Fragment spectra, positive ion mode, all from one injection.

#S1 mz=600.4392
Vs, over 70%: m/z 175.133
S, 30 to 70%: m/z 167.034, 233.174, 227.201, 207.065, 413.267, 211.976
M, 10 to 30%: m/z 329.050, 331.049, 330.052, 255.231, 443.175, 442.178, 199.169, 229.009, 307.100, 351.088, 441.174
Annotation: Formula candidates: C33H63NO6P+, score 0.24. tR 40.7 min.

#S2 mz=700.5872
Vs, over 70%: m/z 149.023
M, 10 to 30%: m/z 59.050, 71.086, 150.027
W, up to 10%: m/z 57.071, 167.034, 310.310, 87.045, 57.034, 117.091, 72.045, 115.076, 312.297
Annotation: Low-mass fragments fit 71.086 C5H11+, 59.050 C3H7O+, 57.071 C4H9+. tR 40.8 min.

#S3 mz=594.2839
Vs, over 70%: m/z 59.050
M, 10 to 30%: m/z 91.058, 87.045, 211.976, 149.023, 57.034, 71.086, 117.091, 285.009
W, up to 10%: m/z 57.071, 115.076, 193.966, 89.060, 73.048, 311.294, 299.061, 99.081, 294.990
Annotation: Low-mass fragments fit 89.060 C4H9O2+, 87.045 C4H7O2+, 71.086 C5H11+, 59.050 C3H7O+, 57.071 C4H9+, 57.034 C3H5O+. tR 40.8 min.

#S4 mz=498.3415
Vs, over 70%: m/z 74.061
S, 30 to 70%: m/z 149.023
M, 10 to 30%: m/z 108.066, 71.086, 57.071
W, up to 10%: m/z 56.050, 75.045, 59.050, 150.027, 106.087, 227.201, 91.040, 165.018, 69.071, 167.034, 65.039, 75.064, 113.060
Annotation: Low-mass fragments fit 108.066 C3H10NO3+, 106.087 C4H12NO2+, 75.045 C3H7O2+, 74.061 C3H8NO+, 71.086 C5H11+, 59.050 C3H7O+, 57.071 C4H9+, 56.050 C3H6N+. tR 40.9 min.

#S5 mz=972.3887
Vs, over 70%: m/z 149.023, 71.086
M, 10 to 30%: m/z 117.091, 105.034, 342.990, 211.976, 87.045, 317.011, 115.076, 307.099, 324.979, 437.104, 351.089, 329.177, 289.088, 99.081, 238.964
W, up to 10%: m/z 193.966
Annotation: Low-mass fragments fit 87.045 C4H7O2+, 71.086 C5H11+. tR 40.9 min.

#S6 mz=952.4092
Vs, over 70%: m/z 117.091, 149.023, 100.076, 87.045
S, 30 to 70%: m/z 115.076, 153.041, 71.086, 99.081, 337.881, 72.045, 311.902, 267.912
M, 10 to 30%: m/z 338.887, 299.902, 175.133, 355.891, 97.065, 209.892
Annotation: Low-mass fragments fit 87.045 C4H7O2+, 72.045 C3H6NO+, 71.086 C5H11+. tR 40.9 min.

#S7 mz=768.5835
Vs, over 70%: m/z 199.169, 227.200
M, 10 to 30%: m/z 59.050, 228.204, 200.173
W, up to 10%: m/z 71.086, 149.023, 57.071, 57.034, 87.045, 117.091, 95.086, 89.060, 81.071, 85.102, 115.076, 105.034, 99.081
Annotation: [M+NH4]+ of C40H78O12; probably CCCCCCCCCCCC(=O)OCCOCCOCCOCCOCCOCCOCCOCCOCCOC(=O)CCCCCCCCC or a near isomer. tR 40.9 min.
Candidates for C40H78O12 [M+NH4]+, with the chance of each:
  CCCCCCCCCCCC(=O)OCCOCCOCCOCCOCCOCCOCCOCCOCCOC(=O)CCCCCCCCC: 0.76
  something else: 0.24
Assigned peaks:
  57.034 C3H5O+
  57.071 C4H9+
  59.050 C3H7O+
  71.086 C5H11+
  87.045 C4H7O2+
  199.169 C12H23O2+
  227.200 C14H27O2+

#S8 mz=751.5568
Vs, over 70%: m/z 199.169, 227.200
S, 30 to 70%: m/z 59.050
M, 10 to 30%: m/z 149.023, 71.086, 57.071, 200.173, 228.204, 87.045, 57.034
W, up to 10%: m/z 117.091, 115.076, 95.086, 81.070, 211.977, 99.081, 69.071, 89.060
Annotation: Tentative composition C40H79O12+. This ion alone may not settle the call. tR 40.9 min.
Assigned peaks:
  57.034 C3H5O+
  57.071 C4H9+
  59.050 C3H7O+
  71.086 C5H11+
  81.070 C6H9+
  87.045 C4H7O2+
  95.086 C7H11+
  115.076 C6H11O2+
  117.091 C6H13O2+
  199.169 C12H23O2+
  227.200 C14H27O2+

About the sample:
Sample origin: Theonella swinhoei
Acquired on: Q Exactive
Strain: yellow chemotype
Title: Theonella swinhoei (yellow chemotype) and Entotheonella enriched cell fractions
